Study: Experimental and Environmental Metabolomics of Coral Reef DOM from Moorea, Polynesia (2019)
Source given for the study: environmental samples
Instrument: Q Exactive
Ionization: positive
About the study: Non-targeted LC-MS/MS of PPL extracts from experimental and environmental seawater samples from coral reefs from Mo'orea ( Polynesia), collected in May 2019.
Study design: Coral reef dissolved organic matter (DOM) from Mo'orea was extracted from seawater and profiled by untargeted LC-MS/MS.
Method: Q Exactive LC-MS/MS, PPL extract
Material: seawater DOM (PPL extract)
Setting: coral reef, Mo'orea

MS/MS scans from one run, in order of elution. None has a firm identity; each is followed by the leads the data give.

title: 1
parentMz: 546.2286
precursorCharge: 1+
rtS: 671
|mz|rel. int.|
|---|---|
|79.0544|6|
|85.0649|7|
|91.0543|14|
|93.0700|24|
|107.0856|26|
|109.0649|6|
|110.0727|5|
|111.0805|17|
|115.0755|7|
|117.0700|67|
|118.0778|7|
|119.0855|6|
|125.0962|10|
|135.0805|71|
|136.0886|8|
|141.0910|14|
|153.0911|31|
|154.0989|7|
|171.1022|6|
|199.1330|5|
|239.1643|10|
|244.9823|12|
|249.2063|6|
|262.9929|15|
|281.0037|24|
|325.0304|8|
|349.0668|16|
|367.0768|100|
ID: Fragments with one fitting formula: 171.1022 C9H15O3+, 153.0911 C9H13O2+, 141.0910 C8H13O2+, 135.0805 C9H11O+, 125.0962 C8H13O+, 119.0855 C9H11+, 117.0700 C9H9+, 115.0755 C6H11O2+, 111.0805 C7H11O+, 109.0649 C7H9O+, 107.0856 C8H11+, 93.0700 C7H9+, 91.0543 C7H7+, 85.0649 C5H9O+, 79.0544 C6H7+. No confident formula. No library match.

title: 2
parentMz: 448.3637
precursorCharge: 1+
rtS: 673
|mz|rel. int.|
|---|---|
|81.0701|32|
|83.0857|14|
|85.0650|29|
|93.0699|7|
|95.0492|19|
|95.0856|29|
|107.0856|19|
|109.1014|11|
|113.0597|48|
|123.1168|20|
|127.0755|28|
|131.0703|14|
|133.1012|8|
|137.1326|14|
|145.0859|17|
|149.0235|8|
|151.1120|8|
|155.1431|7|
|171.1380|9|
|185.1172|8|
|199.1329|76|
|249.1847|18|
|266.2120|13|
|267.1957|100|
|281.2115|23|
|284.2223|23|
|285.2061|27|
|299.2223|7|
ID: Ion C24H50NO6+, likely [M+NH4]+ of C24H46O6; structure open. This scan alone may not settle the call.
Peak assignments: 199.1329 = C11H19O3+ | 185.1172 = C10H17O3+ | 171.1380 = C10H19O2+ | 155.1431 = C10H19O+ | 151.1120 = C10H15O+ | 145.0859 = C7H13O3+ | 137.1326 = C10H17+ | 133.1012 = C10H13+ | 131.0703 = C6H11O3+ | 127.0755 = C7H11O2+ | 123.1168 = C9H15+ | 113.0597 = C6H9O2+ | 109.1014 = C8H13+ | 107.0856 = C8H11+ | 95.0856 = C7H11+ | 95.0492 = C6H7O+ | 93.0699 = C7H9+ | 85.0650 = C5H9O+ | 83.0857 = C6H11+ | 81.0701 = C6H9+

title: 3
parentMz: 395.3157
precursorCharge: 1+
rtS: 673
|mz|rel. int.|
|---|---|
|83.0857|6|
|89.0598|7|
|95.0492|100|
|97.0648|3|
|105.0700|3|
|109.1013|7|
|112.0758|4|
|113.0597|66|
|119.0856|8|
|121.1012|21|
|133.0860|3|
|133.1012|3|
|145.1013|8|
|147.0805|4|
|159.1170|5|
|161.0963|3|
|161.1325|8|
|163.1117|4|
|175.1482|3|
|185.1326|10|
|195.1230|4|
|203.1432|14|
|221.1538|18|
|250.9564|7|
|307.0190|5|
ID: Ion C24H43O4+, likely [M+H]+ of C24H42O4; structure open.
Peak assignments: 221.1538 = C14H21O2+ | 203.1432 = C14H19O+ | 185.1326 = C14H17+ | 163.1117 = C11H15O+ | 161.1325 = C12H17+ | 159.1170 = C12H15+ | 147.0805 = C10H11O+ | 145.1013 = C11H13+ | 121.1012 = C9H13+ | 119.0856 = C9H11+ | 113.0597 = C6H9O2+ | 109.1013 = C8H13+ | 95.0492 = C6H7O+ | 83.0857 = C6H11+

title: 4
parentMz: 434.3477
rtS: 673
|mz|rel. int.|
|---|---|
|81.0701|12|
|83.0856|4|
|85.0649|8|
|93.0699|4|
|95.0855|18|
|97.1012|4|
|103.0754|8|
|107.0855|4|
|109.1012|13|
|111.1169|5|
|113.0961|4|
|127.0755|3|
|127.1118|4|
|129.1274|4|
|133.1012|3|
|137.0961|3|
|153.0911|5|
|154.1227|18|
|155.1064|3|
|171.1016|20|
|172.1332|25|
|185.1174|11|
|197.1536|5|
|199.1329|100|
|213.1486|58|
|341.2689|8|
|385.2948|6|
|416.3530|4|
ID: Best ion formula, uncertain: C23H48NO6+. This scan alone may not settle the call.
Peak assignments: 385.2948 = C22H41O5+ (CH7NO lost) | 341.2689 = C20H37O4+ (C3H11NO2 lost) | 213.1486 = C12H21O3+ | 199.1329 = C11H19O3+ | 197.1536 = C12H21O2+ | 185.1174 = C10H17O3+ | 172.1332 = C9H18NO2+ | 171.1016 = C9H15O3+ | 154.1227 = C9H16NO+ | 153.0911 = C9H13O2+ | 129.1274 = C8H17O+ | 113.0961 = C7H13O+ | 111.1169 = C8H15+ | 109.1012 = C8H13+ | 107.0855 = C8H11+ | 103.0754 = C5H11O2+ | 97.1012 = C7H13+ | 95.0855 = C7H11+ | 93.0699 = C7H9+ | 85.0649 = C5H9O+ | 81.0701 = C6H9+

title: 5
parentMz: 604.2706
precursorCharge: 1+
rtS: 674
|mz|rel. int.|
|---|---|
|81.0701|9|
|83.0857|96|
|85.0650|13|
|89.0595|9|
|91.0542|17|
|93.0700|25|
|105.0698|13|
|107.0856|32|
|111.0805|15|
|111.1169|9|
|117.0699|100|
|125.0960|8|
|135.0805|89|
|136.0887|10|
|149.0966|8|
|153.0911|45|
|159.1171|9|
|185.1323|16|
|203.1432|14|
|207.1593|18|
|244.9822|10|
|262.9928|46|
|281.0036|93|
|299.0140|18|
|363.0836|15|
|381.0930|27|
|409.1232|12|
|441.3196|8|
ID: Fragments with one fitting formula: 159.1171 C12H15+, 153.0911 C9H13O2+, 149.0966 C10H13O+, 135.0805 C9H11O+, 125.0960 C8H13O+, 117.0699 C9H9+, 111.1169 C8H15+, 111.0805 C7H11O+, 107.0856 C8H11+, 105.0698 C8H9+, 93.0700 C7H9+, 91.0542 C7H7+, 89.0595 C4H9O2+, 85.0650 C5H9O+, 83.0857 C6H11+, 81.0701 C6H9+. No confident formula. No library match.

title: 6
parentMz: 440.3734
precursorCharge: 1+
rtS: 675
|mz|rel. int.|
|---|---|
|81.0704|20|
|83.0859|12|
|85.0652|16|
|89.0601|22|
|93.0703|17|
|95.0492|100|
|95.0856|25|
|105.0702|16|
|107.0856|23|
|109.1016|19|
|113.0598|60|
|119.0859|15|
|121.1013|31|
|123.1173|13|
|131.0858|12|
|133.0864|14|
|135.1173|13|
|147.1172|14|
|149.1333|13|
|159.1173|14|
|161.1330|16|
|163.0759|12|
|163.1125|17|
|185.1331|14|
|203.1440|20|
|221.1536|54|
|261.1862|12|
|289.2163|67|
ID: Ion C26H50NO4+, likely [M+NH4]+ of C26H46O4; structure open.
Peak assignments: 221.1536 = C14H21O2+ | 203.1440 = C14H19O+ | 185.1331 = C14H17+ | 163.1125 = C11H15O+ | 163.0759 = C10H11O2+ | 161.1330 = C12H17+ | 159.1173 = C12H15+ | 149.1333 = C11H17+ | 147.1172 = C11H15+ | 135.1173 = C10H15+ | 131.0858 = C10H11+ | 123.1173 = C9H15+ | 121.1013 = C9H13+ | 119.0859 = C9H11+ | 113.0598 = C6H9O2+ | 109.1016 = C8H13+ | 107.0856 = C8H11+ | 105.0702 = C8H9+ | 95.0856 = C7H11+ | 95.0492 = C6H7O+ | 93.0703 = C7H9+ | 85.0652 = C5H9O+ | 83.0859 = C6H11+ | 81.0704 = C6H9+

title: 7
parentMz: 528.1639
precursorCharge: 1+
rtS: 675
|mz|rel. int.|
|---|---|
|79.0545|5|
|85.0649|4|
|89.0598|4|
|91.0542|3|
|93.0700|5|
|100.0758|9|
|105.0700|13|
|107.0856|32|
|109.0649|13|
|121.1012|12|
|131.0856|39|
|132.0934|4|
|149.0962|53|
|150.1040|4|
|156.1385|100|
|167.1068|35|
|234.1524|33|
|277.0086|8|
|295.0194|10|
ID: Fragments with one fitting formula: 167.1068 C10H15O2+, 156.1385 C9H18NO+, 149.0962 C10H13O+, 131.0856 C10H11+, 121.1012 C9H13+, 109.0649 C7H9O+, 107.0856 C8H11+, 105.0700 C8H9+, 100.0758 C5H10NO+, 79.0545 C6H7+. Tentative formulas, best first: C22H30N3O10S+ (98% of fragment height). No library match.

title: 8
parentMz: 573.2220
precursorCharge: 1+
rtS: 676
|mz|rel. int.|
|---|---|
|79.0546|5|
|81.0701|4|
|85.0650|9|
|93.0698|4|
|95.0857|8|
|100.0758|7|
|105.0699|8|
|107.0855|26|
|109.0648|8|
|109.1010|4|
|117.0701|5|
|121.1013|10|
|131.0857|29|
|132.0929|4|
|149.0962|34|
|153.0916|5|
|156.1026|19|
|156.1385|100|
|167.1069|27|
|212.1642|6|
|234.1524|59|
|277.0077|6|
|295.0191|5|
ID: Fragments with one fitting formula: 167.1069 C10H15O2+, 156.1385 C9H18NO+, 149.0962 C10H13O+, 131.0857 C10H11+, 121.1013 C9H13+, 109.0648 C7H9O+, 107.0855 C8H11+, 105.0699 C8H9+, 100.0758 C5H10NO+, 95.0857 C7H11+, 85.0650 C5H9O+. Tentative formulas, best first: C24H37N4O10S+ (91% of fragment height). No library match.

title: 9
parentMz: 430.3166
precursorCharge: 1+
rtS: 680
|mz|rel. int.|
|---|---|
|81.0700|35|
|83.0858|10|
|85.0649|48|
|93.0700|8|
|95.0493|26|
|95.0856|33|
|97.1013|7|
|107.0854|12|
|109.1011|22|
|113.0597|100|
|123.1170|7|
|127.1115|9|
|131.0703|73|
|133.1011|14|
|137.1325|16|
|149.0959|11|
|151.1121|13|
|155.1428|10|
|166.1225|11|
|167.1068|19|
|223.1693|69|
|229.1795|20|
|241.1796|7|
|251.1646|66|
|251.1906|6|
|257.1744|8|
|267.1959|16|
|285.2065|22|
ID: Tentative formulas, best first: C23H44NO6+ (92% of fragment height). Assuming C23H44NO6+: fragment formulas: 285.2065 C16H29O4+, 267.1959 C16H27O3+, 257.1744 C14H25O4+, 241.1796 C14H25O3+, 229.1795 C13H25O3+, 223.1693 C14H23O2+, 167.1068 C10H15O2+, 166.1225 C10H16NO+, 155.1428 C10H19O+, 151.1121 C10H15O+, 149.0959 C10H13O+, 137.1325 C10H17+, 133.1011 C10H13+, 131.0703 C6H11O3+, 127.1115 C8H15O+, 123.1170 C9H15+, 113.0597 C6H9O2+, 109.1011 C8H13+, 107.0854 C8H11+, 97.1013 C7H13+, 95.0856 C7H11+, 95.0493 C6H7O+, 93.0700 C7H9+, 85.0649 C5H9O+, 83.0858 C6H11+, 81.0700 C6H9+. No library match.

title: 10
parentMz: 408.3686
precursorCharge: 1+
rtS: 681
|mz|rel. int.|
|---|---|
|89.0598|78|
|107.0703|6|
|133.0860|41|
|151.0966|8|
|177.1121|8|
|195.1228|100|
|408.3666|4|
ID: [M+NH4]+ of C22H46O5; a weak lead is 2-[2-[2-(2-tetradecoxyethoxy)ethoxy]ethoxy]ethanol, CCCCCCCCCCCCCCOCCOCCOCCOCCO or something close to it.
Peak assignments: 408.3666 = C22H50NO5+ precursor | 195.1228 = C8H19O5+ | 151.0966 = C6H15O4+ | 107.0703 = C4H11O3+
Candidates for C22H46O5 [M+NH4]+, with the chance of each: 0.64 2-[2-[2-(2-tetradecoxyethoxy)ethoxy]ethoxy]ethanol, CCCCCCCCCCCCCCOCCOCCOCCOCCO | 0.36 something else

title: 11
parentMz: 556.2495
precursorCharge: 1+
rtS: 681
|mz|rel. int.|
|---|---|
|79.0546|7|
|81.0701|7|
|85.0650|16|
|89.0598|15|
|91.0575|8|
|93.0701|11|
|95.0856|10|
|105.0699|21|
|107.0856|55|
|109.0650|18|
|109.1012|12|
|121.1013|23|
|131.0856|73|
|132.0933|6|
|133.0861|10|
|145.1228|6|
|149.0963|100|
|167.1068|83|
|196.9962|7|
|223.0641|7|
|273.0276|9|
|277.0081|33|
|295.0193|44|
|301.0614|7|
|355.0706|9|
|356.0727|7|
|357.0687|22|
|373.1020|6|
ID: Fragments with one fitting formula: 167.1068 C10H15O2+, 149.0963 C10H13O+, 145.1228 C8H17O2+, 133.0861 C6H13O3+, 131.0856 C10H11+, 121.1013 C9H13+, 109.1012 C8H13+, 109.0650 C7H9O+, 107.0856 C8H11+, 105.0699 C8H9+, 95.0856 C7H11+, 93.0701 C7H9+, 89.0598 C4H9O2+, 85.0650 C5H9O+, 81.0701 C6H9+, 79.0546 C6H7+. No confident formula. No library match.

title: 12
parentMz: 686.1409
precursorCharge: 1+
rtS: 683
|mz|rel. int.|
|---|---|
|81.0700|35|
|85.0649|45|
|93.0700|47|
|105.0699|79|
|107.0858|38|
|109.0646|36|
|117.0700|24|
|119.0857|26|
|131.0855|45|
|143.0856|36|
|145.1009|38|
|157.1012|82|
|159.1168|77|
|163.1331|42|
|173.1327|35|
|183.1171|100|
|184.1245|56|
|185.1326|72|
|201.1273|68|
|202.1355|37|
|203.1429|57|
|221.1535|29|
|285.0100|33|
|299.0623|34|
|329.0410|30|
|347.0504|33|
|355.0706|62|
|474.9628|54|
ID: Fragments with one fitting formula: 173.1327 C13H17+, 163.1331 C8H19O3+, 159.1168 C12H15+, 157.1012 C12H13+, 145.1009 C11H13+, 143.0856 C11H11+, 131.0855 C10H11+, 119.0857 C9H11+, 117.0700 C9H9+, 109.0646 C7H9O+, 107.0858 C8H11+, 105.0699 C8H9+, 93.0700 C7H9+, 85.0649 C5H9O+, 81.0700 C6H9+. No confident formula. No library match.

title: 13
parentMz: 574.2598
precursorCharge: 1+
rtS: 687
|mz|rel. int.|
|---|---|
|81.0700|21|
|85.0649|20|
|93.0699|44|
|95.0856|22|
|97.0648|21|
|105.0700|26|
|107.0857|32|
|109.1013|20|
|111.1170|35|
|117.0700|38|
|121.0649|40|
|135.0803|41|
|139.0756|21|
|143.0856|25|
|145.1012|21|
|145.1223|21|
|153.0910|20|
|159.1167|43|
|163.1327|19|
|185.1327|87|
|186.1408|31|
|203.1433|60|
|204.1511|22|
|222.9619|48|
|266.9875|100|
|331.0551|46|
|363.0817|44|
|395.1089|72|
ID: Fragments with one fitting formula: 163.1327 C8H19O3+, 159.1167 C12H15+, 153.0910 C9H13O2+, 145.1223 C8H17O2+, 145.1012 C11H13+, 143.0856 C11H11+, 139.0756 C8H11O2+, 135.0803 C9H11O+, 121.0649 C8H9O+, 117.0700 C9H9+, 111.1170 C8H15+, 109.1013 C8H13+, 107.0857 C8H11+, 105.0700 C8H9+, 97.0648 C6H9O+, 95.0856 C7H11+, 93.0699 C7H9+, 85.0649 C5H9O+, 81.0700 C6H9+. No confident formula. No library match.

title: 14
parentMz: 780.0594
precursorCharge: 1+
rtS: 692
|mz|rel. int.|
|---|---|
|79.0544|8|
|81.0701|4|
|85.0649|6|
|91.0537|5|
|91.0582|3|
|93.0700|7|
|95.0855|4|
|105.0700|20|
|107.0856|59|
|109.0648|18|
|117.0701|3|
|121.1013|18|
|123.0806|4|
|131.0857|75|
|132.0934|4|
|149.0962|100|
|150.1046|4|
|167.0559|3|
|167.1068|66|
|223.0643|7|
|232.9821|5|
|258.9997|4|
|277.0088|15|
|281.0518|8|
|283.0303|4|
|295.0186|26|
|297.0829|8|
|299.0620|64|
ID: Fragments with one fitting formula: 167.1068 C10H15O2+, 149.0962 C10H13O+, 131.0857 C10H11+, 121.1013 C9H13+, 109.0648 C7H9O+, 107.0856 C8H11+, 105.0700 C8H9+, 93.0700 C7H9+, 85.0649 C5H9O+, 79.0544 C6H7+. No confident formula. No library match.

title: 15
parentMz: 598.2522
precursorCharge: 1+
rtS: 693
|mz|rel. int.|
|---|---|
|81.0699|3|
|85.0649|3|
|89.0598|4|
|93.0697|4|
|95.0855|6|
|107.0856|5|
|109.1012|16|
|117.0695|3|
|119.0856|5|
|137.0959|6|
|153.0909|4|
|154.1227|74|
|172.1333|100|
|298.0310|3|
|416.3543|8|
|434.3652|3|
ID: Fragments with one fitting formula: 172.1333 C9H18NO2+, 154.1227 C9H16NO+, 137.0959 C9H13O+, 109.1012 C8H13+, 107.0856 C8H11+, 95.0855 C7H11+. Tentative formulas, best first: C32H37N3NaO7+ (86% of fragment height). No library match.

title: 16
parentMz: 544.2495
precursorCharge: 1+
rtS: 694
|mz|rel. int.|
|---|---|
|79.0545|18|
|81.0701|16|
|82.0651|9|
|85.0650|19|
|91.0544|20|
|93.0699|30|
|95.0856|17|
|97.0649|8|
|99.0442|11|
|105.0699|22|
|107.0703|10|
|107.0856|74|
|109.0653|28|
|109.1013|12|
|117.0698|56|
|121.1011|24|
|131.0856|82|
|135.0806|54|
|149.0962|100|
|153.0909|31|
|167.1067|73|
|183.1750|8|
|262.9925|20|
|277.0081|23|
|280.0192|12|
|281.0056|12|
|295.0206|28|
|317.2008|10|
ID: Fragments with one fitting formula: 167.1067 C10H15O2+, 149.0962 C10H13O+, 135.0806 C9H11O+, 131.0856 C10H11+, 121.1011 C9H13+, 117.0698 C9H9+, 109.1013 C8H13+, 109.0653 C7H9O+, 107.0856 C8H11+, 107.0703 C4H11O3+, 105.0699 C8H9+, 99.0442 C5H7O2+, 97.0649 C6H9O+, 95.0856 C7H11+, 93.0699 C7H9+, 91.0544 C7H7+, 85.0650 C5H9O+, 82.0651 C5H8N+, 81.0701 C6H9+, 79.0545 C6H7+. Tentative formulas, best first: C26H43NO7PS+ (100% of fragment height). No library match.

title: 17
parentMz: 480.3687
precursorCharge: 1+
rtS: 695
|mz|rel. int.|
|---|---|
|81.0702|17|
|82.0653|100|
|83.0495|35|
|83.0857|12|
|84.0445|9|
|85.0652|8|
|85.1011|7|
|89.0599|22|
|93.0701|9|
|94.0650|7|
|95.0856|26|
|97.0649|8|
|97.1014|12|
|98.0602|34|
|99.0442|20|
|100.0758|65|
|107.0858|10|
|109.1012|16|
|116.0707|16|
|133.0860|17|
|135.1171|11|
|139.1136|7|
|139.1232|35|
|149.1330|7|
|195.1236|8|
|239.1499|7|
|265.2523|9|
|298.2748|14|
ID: Best ion formula, uncertain: C28H50NO5+. This ion alone may not settle the call.
Peak assignments: 298.2748 = C18H36NO2+ | 265.2523 = C18H33O+ | 195.1236 = C8H19O5+ | 149.1330 = C11H17+ | 135.1171 = C10H15+ | 116.0707 = C5H10NO2+ | 109.1012 = C8H13+ | 107.0858 = C8H11+ | 100.0758 = C5H10NO+ | 99.0442 = C5H7O2+ | 98.0602 = C5H8NO+ | 97.1014 = C7H13+ | 97.0649 = C6H9O+ | 95.0856 = C7H11+ | 94.0650 = C6H8N+ | 93.0701 = C7H9+ | 85.1011 = C6H13+ | 85.0652 = C5H9O+ | 84.0445 = C4H6NO+ | 83.0857 = C6H11+ | 83.0495 = C5H7O+ | 82.0653 = C5H8N+ | 81.0702 = C6H9+

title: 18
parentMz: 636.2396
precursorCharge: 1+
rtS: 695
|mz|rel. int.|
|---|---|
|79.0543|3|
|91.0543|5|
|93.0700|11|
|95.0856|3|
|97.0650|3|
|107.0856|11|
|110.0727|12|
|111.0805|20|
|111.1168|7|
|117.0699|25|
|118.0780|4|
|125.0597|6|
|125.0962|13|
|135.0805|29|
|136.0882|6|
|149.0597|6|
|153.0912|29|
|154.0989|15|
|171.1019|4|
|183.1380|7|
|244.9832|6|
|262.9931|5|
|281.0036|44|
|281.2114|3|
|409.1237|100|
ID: Fragments with one fitting formula: 153.0912 C9H13O2+, 135.0805 C9H11O+, 125.0962 C8H13O+, 125.0597 C7H9O2+, 117.0699 C9H9+, 111.1168 C8H15+, 111.0805 C7H11O+, 107.0856 C8H11+, 93.0700 C7H9+, 91.0543 C7H7+. Tentative formulas, best first: C29H38N3O13+ (97% of fragment height). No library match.

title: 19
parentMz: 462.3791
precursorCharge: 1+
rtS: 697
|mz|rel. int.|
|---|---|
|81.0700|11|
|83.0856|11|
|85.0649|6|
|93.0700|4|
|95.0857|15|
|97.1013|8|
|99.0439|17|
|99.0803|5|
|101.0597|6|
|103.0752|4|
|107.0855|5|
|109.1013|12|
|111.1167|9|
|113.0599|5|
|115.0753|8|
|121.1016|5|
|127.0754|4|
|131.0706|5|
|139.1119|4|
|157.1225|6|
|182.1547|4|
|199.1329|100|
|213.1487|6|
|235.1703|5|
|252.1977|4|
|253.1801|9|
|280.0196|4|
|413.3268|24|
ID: Ion C25H52NO6+, likely [M+NH4]+ of C25H48O6; structure open.
Peak assignments: 413.3268 = C24H45O5+ (CH7NO lost) | 253.1801 = C15H25O3+ | 235.1703 = C15H23O2+ | 213.1487 = C12H21O3+ | 199.1329 = C11H19O3+ | 157.1225 = C9H17O2+ | 131.0706 = C6H11O3+ | 127.0754 = C7H11O2+ | 121.1016 = C9H13+ | 115.0753 = C6H11O2+ | 113.0599 = C6H9O2+ | 111.1167 = C8H15+ | 109.1013 = C8H13+ | 107.0855 = C8H11+ | 101.0597 = C5H9O2+ | 99.0803 = C6H11O+ | 99.0439 = C5H7O2+ | 97.1013 = C7H13+ | 95.0857 = C7H11+ | 93.0700 = C7H9+ | 85.0649 = C5H9O+ | 83.0856 = C6H11+ | 81.0700 = C6H9+
